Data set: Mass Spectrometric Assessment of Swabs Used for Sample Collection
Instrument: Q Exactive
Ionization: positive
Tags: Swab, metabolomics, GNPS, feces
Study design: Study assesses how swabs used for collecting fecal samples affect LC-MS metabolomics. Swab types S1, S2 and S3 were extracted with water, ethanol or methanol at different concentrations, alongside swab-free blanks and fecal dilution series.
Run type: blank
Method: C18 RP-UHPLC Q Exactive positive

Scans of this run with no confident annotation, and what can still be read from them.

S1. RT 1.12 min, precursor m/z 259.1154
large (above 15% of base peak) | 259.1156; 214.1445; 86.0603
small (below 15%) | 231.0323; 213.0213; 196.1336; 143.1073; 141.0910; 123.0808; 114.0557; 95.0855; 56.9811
Best ion formula, uncertain: C10H20NaO6+. Another ion of the same compound would help confirm this.

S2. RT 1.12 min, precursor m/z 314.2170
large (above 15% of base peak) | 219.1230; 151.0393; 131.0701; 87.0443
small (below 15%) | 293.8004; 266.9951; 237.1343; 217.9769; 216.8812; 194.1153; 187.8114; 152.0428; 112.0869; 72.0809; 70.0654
Low-mass fragments fit 112.0869 C5H10N3+, 87.0443 C4H7O2+, 70.0654 C4H8N+.

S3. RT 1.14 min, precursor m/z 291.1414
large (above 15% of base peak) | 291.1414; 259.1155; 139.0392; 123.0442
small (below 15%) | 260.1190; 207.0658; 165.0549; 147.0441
Mass differences fit CH4O to 259.1155. Low-mass fragments fit 123.0442 C7H7O2+. Ranked ion formulas (unconfirmed): C11H24NaO7+ (83% of fragment height).

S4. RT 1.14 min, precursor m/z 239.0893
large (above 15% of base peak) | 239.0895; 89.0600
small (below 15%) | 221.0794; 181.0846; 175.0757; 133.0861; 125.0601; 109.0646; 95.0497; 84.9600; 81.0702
Mass differences fit H2O to 221.0794. Low-mass fragments fit 133.0861 C6H13O3+, 125.0601 C7H9O2+, 89.0600 C4H9O2+. Often a marker: 133.0861 (polyethylene glycol unit), 89.0600 (polyethylene glycol unit); isomers are possible. Ranked ion formulas (unconfirmed): C10H16NaO5+ (75% of fragment height).

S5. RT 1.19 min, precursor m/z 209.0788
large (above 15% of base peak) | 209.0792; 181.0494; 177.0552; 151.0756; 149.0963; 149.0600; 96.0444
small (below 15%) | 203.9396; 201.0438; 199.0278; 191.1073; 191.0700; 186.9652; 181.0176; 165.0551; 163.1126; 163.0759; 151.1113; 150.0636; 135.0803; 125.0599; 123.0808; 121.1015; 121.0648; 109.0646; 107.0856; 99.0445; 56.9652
Low-mass fragments fit 123.0808 C8H11O+, 109.0646 C7H9O+, 107.0856 C8H11+.

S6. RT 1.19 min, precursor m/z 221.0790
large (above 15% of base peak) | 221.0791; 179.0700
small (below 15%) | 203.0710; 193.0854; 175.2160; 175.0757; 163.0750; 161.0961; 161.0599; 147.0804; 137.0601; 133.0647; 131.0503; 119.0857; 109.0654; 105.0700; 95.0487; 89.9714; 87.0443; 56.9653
Mass differences fit CO to 193.0854. Best ion formula, uncertain: C10H14NaO4+. Another ion of the same compound would help confirm this.

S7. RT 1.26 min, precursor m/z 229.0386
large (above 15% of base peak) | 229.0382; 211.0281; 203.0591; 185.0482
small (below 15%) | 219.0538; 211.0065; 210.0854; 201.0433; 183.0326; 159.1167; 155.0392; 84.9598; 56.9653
Reads as metal adduct ion.

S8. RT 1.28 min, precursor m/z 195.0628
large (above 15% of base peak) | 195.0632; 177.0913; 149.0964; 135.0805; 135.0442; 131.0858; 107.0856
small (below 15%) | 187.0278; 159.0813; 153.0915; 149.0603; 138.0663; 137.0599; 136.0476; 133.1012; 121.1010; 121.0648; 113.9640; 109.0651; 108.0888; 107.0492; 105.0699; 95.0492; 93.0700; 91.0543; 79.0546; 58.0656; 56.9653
Best ion formula, uncertain: C8H12NaO4+. The call may need more than this one scan.

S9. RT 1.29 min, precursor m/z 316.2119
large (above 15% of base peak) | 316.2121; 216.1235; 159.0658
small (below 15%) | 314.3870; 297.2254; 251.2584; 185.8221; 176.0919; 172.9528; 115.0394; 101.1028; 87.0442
Fragments: 216.1235 C10H18NO4+, 176.0919 C7H14NO4+, 159.0658 C7H11O4+, 87.0442 C4H7O2+. Tentatively COC(=O)CCC(=O)OCCN1C(C)(C)CC(O)CC1(C)C (C16H29NO5, [M+H]+).
Ranked candidates for C16H29NO5 [M+H]+: COC(=O)CCC(=O)OCCN1C(C)(C)CC(O)CC1(C)C, p=0.62; C=C(CC(=O)OC)OOCCN1C(C)(C)CC(O)CC1(C)C, p=0.06; COC(=O)CCC(=O)OCCN1C(C)(C)CCC(O)C1(C)C, p=0.03; other, p=0.29

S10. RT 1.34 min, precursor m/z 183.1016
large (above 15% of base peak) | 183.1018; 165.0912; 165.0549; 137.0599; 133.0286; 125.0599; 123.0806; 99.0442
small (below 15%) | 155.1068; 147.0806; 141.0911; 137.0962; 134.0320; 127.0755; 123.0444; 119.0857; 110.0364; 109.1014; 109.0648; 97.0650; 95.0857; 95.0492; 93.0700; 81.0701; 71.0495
Mass differences fit H2O to 165.0912, CO to 155.1068, C2H6O to 137.0599, C2H4O2 to 123.0806. Assigned ions: 125.0599 C7H9O2+, 99.0442 C5H7O2+. Likely formula C10H14O3 ([M+H]+, ion C10H15O3+).

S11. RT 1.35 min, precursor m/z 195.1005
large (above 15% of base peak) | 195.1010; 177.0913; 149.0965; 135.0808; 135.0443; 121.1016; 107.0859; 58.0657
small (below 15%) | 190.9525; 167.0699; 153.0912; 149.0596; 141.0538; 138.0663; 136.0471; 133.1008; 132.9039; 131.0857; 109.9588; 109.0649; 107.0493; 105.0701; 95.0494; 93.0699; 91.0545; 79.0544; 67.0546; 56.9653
Mass differences fit H2O to 177.0913, C2H4O2 to 135.0808, CH2O2 + H2O to 131.0857. Fragment formulas: 149.0965 C10H13O+, 135.0443 C8H7O2+. Likely formula C11H14O3 ([M+H]+, ion C11H15O3+).
Ranked candidates for C11H14O3 [M+H]+: Galiellalactone, CC1C=C2C(=O)OC3CCC(C1)C23O, p=0.18; Dehydrololiolide, (R)-, CC1(C)CC(=O)CC2(C)OC(=O)C=C12, p=0.06; 4a,5-dimethyl-4,5,6,7-tetrahydroisochromene-1,3-dione, CC1CCC=C2C(=O)OC(=O)CC21C, p=0.04; 8-methyl-2-oxatricyclo[6.3.0.01,5]undecane-3,9-dione, CC12CCC3CC(=O)OC31CCC2=O, p=0.03; other, p=0.69

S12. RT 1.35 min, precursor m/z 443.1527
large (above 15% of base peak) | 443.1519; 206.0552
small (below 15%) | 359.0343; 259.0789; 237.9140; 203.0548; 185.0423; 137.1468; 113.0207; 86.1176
Ranked ion formulas (unconfirmed): C18H28NaO11+ (62% of fragment height).

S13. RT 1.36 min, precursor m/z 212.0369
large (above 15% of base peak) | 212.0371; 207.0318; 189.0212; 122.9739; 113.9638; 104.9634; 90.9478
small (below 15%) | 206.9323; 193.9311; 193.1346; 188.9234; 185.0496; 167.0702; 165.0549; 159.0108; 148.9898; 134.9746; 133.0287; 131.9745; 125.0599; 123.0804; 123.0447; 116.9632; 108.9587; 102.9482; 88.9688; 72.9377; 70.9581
Probably not a sample metabolite as such: iron adduct ion, FeC8H14NO2+.

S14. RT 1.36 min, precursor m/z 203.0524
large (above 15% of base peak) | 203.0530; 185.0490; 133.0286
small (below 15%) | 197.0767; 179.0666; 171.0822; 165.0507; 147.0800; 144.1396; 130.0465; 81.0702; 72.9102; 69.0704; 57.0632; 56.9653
Not annotated.

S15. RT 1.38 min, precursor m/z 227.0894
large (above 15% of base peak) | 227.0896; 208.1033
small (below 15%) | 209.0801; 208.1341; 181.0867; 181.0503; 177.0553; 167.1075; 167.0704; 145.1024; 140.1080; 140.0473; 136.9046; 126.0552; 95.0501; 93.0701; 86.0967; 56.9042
Mass differences fit H2O to 209.0801.

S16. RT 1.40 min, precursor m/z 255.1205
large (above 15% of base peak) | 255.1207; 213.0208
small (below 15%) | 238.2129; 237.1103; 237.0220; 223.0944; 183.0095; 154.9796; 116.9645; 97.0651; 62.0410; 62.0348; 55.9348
Mass differences fit H2O to 237.1103, CH4O to 223.0944. Low-mass fragments fit 97.0651 C6H9O+.

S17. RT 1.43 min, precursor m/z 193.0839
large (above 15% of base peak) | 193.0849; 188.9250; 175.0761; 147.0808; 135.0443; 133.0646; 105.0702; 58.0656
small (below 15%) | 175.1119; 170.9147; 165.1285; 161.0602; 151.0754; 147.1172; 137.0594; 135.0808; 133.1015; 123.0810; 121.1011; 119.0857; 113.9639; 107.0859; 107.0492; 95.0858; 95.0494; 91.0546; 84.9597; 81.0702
Best ion formula, uncertain: C9H14NaO3+. The call may need more than this one scan.

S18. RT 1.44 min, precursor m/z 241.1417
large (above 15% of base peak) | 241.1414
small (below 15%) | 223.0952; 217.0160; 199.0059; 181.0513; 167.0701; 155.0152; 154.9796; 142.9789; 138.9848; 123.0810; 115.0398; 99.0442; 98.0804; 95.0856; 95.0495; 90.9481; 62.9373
Low-mass fragments fit 99.0442 C5H7O2+, 95.0856 C7H11+.

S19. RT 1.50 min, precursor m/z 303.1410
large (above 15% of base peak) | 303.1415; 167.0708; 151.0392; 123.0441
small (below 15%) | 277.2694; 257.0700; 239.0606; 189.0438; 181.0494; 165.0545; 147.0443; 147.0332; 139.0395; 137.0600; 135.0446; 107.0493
Best ion formula, uncertain: C12H24NaO7+. Another ion of the same compound would help confirm this.
